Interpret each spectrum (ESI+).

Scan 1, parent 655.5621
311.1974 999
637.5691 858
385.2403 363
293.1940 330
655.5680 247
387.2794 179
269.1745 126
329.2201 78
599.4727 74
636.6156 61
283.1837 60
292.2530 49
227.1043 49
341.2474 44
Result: Composition C43H75O4+; not identified further. This scan alone may not settle the call. Much of the strong signal is not assigned to this ion. Eluted at 56.4 min.

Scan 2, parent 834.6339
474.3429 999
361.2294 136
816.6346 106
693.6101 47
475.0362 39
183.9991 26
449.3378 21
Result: Composition C49H89NO7P+; not identified further. Likely class: Glycerophospholipids. This scan alone may not settle the call. Eluted at 56.5 min.

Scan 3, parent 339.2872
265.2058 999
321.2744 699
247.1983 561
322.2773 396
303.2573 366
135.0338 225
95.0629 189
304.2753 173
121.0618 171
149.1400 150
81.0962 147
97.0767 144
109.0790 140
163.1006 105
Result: Composition C21H39O3+; not identified further. This scan alone may not settle the call. Much of the strong signal is not assigned to this ion. Eluted at 56.5 min.

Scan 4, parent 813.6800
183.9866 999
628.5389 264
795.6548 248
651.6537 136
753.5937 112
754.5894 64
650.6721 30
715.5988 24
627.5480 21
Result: Best ion formula, uncertain: C47H94N2O6P+. This scan alone may not settle the call. Eluted at 56.5 min.

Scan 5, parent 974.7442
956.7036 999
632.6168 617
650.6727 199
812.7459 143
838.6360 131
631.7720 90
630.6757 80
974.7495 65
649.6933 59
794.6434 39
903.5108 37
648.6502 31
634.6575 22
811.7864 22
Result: Best ion formula, uncertain: C54H104NO13+. This scan alone may not settle the call. Eluted at 56.6 min.

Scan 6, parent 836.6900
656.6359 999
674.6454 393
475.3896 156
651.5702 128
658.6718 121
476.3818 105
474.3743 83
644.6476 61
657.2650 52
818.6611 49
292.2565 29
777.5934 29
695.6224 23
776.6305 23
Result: Best ion formula, uncertain: C50H94NO8+. This scan alone may not settle the call. Eluted at 56.6 min.

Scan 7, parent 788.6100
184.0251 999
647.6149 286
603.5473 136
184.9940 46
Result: Best ion formula, uncertain: C44H87NO8P+. This scan alone may not settle the call. Eluted at 56.7 min.

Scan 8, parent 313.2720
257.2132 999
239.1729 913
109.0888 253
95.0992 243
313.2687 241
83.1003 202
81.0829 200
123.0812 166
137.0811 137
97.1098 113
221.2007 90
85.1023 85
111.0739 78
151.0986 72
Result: Composition C19H37O3+; not identified further. This scan alone may not settle the call. Much of the strong signal is not assigned to this ion. Eluted at 56.8 min.

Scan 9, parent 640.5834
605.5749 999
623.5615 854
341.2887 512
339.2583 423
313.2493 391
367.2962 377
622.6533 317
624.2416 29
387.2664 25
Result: Composition C39H78NO5+; not identified further. This scan alone may not settle the call. Eluted at 56.8 min.

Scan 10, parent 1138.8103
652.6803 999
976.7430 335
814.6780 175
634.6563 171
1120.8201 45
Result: Best ion formula, uncertain: C60H116NO18+. This scan alone may not settle the call. Eluted at 56.8 min.

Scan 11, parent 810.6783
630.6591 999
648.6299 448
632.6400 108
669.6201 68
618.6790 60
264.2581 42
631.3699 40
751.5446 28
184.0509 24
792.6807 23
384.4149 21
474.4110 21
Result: Composition C48H92NO8+; not identified further. This scan alone may not settle the call. Eluted at 56.9 min.

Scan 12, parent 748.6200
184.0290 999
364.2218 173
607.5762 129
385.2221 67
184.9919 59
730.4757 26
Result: Best ion formula, uncertain: C42H87NO7P+. This scan alone may not settle the call. Eluted at 56.9 min.

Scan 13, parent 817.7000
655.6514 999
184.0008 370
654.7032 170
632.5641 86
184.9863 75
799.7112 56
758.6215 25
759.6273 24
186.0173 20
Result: Best ion formula, uncertain: C47H96N2O6P+. The selected precursor is its M+2 isotope peak. Eluted at 57.0 min.

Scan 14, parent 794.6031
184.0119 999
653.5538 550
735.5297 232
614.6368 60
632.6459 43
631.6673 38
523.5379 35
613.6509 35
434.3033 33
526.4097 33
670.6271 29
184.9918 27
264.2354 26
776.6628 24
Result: Best ion formula, uncertain: C46H85NO7P+. Likely class: Glycerophospholipids. This scan alone may not settle the call. Eluted at 57.1 min.
Peak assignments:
m/z 735.5297 C43H76O7P+ (C3H9N lost)

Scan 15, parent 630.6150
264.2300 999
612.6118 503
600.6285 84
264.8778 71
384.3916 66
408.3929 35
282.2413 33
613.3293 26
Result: Tentatively the lipid Cer 42:2;O2 (C42H81NO3, [M+H-H2O]+). This scan alone may not settle the call. Eluted at 57.2 min.
Peak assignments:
m/z 264.2300 C17H30NO+

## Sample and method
Species: Homo sapiens
Instrument: LTQ Orbitrap Velos
Preparation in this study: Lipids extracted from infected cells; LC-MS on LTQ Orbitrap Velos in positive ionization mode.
Sample: treatment: icSARS-CoV infection; dose: MOI 5; material: cells; time: 72 h post-infection; method: lipidomics, positive ionization, LTQ Orbitrap Velos; strain: 2B4
Title: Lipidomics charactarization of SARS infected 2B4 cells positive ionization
Tags: proteomics
Repository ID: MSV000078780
